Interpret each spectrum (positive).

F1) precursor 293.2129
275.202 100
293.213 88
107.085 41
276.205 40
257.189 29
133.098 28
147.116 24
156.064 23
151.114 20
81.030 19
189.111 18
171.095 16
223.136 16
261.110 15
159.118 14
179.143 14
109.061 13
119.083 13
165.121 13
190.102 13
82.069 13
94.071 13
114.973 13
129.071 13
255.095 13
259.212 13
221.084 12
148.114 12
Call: Losses from the precursor: H2O to 275.202, 2 H2O to 257.189. RT = 4.1 min

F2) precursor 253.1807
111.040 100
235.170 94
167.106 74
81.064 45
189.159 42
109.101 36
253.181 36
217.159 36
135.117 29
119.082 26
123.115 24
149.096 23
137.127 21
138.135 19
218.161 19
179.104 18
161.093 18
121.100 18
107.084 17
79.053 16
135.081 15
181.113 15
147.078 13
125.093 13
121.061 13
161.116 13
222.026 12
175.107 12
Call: Ion formula C15H25O3+; adduct and structure open. Some main peaks are unassigned, so the spectrum may be mixed. RT = 4.6 min

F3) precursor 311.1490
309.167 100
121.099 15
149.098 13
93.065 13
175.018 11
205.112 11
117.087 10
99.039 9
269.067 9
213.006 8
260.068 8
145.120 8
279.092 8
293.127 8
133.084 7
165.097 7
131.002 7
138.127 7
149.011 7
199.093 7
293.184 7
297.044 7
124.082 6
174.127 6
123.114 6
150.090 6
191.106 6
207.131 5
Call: By mass alone: 174.127 C12H16N+, 138.127 C9H16N+. RT = 4.3 min

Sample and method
Sample origin: Citrus sinensis
MS platform: maXis 4G
Extract: ethanol (100%)
Material: leaf
Dataset: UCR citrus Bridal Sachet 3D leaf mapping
